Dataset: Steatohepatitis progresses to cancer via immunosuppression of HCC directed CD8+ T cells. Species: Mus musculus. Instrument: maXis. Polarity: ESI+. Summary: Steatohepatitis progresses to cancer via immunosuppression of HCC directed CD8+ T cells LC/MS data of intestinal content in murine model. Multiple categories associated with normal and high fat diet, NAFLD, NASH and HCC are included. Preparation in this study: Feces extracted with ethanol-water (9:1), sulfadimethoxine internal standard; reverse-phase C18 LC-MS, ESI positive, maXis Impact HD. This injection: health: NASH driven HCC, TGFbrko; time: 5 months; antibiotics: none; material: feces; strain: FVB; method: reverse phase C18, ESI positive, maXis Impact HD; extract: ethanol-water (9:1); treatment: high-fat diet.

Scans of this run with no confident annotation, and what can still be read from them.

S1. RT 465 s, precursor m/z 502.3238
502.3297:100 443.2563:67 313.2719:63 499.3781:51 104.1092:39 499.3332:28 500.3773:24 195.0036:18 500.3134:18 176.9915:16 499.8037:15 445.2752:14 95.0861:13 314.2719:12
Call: The ion is C24H50NNaO6P+. A better scan would help confirm this.

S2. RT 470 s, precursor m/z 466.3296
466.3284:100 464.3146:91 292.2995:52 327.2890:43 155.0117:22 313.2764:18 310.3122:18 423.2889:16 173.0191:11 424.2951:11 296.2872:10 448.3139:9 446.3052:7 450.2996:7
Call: The ion is C23H49NO6P+.

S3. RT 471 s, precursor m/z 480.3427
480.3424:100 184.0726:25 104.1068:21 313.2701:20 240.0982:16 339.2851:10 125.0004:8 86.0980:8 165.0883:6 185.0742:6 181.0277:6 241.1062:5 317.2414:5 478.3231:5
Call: The ion is C24H51NO6P+. A better scan would help confirm this.

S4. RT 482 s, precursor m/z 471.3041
155.0098:100[C3H8O5P+] 173.0204:38[C3H10O6P+] 229.0468:38[C6H14O7P+] 469.2915:37 98.9848:25[H4O4P+] 471.3049:13[precursor] 395.2550:7[C19H40O6P+ (loss of C3H8O2)] 297.2782:7[C19H37O2+] 299.2920:5[C19H39O2+] 201.0065:4 97.1020:3 81.0710:3 111.1166:3 152.0321:3
Call: Tentatively the lipid LPG O-16:0 (C22H47O8P, [M+H]+). Confidence 0.62.

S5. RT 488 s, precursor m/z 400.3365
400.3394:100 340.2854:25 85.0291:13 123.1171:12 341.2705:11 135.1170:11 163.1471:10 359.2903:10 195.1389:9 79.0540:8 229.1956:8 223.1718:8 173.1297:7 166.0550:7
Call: By mass alone: 163.1471 C12H19+, 135.1170 C10H15+, 123.1171 C9H15+, 85.0291 C4H5O2+, 79.0540 C6H7+. No formula scored well. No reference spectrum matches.

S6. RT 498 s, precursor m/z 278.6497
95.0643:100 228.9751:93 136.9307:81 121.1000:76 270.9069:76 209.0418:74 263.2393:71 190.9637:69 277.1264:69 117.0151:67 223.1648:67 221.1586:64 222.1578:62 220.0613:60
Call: Reads as inorganic or metal-containing ion. A better scan would help confirm this. Confidence 0.64.

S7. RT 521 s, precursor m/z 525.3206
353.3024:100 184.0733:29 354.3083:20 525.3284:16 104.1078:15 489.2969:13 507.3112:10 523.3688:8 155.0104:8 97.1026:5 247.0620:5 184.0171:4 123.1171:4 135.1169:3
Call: Losses from the precursor: H2O to 507.3112. By mass alone: 104.1078 C5H14NO+. Often a marker: 104.1078 (choline); isomers are possible. No formula scored well. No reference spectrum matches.

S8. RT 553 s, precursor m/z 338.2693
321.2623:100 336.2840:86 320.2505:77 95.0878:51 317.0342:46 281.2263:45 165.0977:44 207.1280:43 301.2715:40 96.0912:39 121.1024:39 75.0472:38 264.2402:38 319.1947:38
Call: Best ion formula, uncertain: C20H36NO3+. Some main peaks are unassigned, so the spectrum may be mixed.

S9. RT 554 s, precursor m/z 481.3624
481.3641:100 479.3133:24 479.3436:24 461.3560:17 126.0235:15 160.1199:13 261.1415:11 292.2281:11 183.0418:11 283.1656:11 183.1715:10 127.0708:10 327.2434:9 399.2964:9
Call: Losses from the precursor: HF to 461.3560. No formula scored well. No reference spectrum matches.

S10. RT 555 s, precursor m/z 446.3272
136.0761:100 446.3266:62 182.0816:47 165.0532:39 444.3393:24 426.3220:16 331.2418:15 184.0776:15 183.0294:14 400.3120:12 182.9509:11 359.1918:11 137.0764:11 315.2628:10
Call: The ion is C27H44NO4+.

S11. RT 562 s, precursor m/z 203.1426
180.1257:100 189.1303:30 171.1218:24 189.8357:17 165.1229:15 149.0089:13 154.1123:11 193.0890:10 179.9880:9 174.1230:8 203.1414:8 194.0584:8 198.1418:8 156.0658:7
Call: No formula scored well. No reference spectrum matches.

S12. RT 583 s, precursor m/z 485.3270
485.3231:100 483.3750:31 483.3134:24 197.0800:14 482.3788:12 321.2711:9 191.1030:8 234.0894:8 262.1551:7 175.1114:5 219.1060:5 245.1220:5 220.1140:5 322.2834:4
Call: No formula scored well. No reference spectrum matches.

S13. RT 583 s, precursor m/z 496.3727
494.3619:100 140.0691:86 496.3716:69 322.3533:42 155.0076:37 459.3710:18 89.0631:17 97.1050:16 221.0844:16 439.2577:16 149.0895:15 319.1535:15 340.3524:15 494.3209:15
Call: Best ion formula, uncertain: C25H55NO6P+. A better scan would help confirm this.

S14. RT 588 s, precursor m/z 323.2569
277.2143:100[C18H29O2+ (loss of C2H6O)] 81.0704:20[C6H9+] 278.2179:17 151.1145:17 217.1422:15 323.2548:14[precursor] 281.2440:11 97.0657:9 189.1258:8 260.2184:8 179.1418:8[C12H19O+] 122.1031:8 241.1939:8[C18H25+ (loss of C2H10O3)] 137.0946:7
Call: Ion C20H35O3+, likely [M+H]+ of C20H34O3; structure open. Confidence 0.82.

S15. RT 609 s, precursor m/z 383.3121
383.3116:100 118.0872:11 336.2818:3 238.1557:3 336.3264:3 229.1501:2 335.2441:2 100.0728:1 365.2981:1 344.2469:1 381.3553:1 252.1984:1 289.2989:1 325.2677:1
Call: No formula scored well. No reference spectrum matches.

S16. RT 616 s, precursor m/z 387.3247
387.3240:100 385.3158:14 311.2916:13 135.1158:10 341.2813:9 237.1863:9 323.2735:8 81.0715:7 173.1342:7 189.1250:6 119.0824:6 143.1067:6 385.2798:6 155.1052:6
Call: Best ion formula, uncertain: C26H43O2+. A better scan would help confirm this.

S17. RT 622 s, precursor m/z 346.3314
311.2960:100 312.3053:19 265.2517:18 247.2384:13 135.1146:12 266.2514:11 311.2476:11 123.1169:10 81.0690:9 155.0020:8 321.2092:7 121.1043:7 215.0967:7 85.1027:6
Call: Best ion formula, uncertain: C20H44NO3+.

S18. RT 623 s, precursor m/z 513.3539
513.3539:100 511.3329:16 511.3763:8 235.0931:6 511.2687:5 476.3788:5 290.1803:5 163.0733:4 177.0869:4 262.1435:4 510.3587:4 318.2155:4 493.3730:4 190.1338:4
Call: Best ion formula, uncertain: C30H50NaO5+.

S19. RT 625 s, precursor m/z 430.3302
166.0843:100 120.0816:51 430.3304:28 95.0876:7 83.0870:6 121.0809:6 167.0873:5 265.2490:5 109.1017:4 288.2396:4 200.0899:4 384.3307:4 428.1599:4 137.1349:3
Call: The ion is C27H44NO3+. A better scan would help confirm this. Some main peaks are unassigned, so the spectrum may be mixed.

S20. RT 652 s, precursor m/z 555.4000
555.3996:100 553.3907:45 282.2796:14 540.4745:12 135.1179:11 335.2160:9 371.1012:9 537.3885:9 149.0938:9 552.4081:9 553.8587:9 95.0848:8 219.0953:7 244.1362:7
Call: Losses from the precursor: H2O to 537.3885. By mass alone: 95.0848 C7H11+. No formula scored well. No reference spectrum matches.

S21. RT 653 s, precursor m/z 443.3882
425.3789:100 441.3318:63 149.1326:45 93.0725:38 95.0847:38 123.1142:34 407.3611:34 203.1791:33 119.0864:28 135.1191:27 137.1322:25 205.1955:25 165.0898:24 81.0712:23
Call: The ion is C30H51O2+.

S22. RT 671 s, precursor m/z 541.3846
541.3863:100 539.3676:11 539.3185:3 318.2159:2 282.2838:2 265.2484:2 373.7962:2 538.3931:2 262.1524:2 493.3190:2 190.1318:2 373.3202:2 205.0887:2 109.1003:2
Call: By mass alone: 109.1003 C8H13+. No formula scored well. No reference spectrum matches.

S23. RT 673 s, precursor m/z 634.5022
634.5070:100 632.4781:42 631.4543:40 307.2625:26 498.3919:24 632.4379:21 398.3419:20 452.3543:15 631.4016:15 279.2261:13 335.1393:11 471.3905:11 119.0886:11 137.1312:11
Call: Best ion formula, uncertain: C38H68NO6+. A better scan would help confirm this.

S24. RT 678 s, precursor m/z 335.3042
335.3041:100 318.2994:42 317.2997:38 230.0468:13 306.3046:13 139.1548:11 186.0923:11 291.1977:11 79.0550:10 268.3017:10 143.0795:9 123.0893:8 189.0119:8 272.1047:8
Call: Best ion formula, uncertain: C21H39N2O+. A better scan would help confirm this.

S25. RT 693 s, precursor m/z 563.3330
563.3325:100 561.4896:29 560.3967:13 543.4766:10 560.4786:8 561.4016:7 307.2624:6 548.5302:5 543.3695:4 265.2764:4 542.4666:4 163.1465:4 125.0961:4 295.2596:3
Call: By mass alone: 125.0961 C8H13O+. No formula scored well. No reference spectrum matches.

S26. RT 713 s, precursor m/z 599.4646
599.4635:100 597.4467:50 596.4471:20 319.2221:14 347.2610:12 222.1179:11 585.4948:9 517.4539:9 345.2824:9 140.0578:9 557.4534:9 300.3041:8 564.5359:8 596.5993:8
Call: Best ion formula, uncertain: C36H64NaO5+. This ion alone may not settle the call.

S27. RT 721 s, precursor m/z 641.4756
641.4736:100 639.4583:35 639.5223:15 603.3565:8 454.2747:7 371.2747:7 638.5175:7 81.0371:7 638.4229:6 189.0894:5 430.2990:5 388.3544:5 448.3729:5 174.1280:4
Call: Best ion formula, uncertain: C40H65O6+.

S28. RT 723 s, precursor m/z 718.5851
556.5271:100[C34H70NO4+] 538.5170:49[C34H68NO3+] 557.5377:41 184.0726:22[C9H12O4+•] 282.2798:17[C18H36NO+] 539.5175:13 520.5041:13 318.3045:12 715.5016:11 264.2678:11[C18H34N+] 300.2976:9 616.5948:9 95.0860:8[C7H11+] 267.1325:8
Call: Tentatively the lipid HexCer 34:0;O3 (C40H79NO9, [M+H]+). A better scan would help confirm this. Confidence 0.69.

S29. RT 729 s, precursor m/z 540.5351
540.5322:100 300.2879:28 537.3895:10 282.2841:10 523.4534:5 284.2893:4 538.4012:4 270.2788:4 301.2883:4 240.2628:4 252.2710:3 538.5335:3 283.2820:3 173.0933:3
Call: Best ion formula, uncertain: C34H70NO3+.
